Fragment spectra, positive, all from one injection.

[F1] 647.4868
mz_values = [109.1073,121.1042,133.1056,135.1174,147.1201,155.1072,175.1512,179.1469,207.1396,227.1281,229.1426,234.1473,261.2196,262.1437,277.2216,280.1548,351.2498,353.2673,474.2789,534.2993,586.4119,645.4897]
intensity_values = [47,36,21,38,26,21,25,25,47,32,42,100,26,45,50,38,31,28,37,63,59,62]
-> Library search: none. No confident formula. Fragments with one fitting formula: 135.1174 C10H15+. Eluted at 8.2 min.

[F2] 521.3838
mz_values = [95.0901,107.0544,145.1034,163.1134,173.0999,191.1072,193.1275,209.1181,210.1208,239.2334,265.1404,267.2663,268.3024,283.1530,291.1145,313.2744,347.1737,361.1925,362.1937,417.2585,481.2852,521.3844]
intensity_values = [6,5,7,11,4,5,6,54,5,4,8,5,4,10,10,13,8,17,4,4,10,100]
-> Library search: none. No confident formula. Fragments with one fitting formula: 163.1134 C11H15O+. Eluted at 8.5 min.

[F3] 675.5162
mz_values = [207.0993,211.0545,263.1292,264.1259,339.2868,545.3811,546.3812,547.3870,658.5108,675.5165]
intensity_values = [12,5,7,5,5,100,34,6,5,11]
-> Tentative composition C39H72NaO7+. Eluted at 9.5 min.
Peak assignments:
207.0993 C10H16NaO3+
263.1292 C15H19O4+
339.2868 C19H40NaO3+
545.3811 C31H54NaO6+
675.5165 C39H72NaO7+ precursor

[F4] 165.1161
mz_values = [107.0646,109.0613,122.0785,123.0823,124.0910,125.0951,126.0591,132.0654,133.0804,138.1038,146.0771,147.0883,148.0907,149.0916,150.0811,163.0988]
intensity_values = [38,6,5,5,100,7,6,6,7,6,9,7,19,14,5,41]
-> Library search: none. No confident formula. Losses from the precursor: NH3 to 148.0907. Fragments with one fitting formula: 123.0823 C8H11O+. Eluted at 12.3 min.

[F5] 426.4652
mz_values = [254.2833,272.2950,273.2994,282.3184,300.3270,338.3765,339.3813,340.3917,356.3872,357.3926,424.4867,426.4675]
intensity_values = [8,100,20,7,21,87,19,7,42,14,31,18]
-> Tentative composition C28H60NO+. This scan alone may not settle the call. Eluted at 12.0 min.

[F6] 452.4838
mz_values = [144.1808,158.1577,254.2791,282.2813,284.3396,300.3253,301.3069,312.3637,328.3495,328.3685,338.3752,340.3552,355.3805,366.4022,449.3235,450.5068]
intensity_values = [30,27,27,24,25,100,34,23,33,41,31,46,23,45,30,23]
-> Tentative composition C30H62NO+. This scan alone may not settle the call. Eluted at 11.9 min.

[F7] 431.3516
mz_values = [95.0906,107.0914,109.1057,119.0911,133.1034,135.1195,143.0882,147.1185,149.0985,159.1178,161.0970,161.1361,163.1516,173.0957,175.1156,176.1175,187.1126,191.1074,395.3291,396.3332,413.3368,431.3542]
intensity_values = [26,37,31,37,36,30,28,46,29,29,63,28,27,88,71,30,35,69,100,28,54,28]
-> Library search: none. No confident formula. Fragments with one fitting formula: 159.1178 C12H15+, 147.1185 C11H15+. Eluted at 8.3 min.

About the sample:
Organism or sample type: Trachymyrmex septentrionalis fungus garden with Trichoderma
Acquired on: impact
Material: fungus garden
Treatment: Trichoderma sp. JKS1921
Extract: dichloromethane-methanol 2:1
Dataset: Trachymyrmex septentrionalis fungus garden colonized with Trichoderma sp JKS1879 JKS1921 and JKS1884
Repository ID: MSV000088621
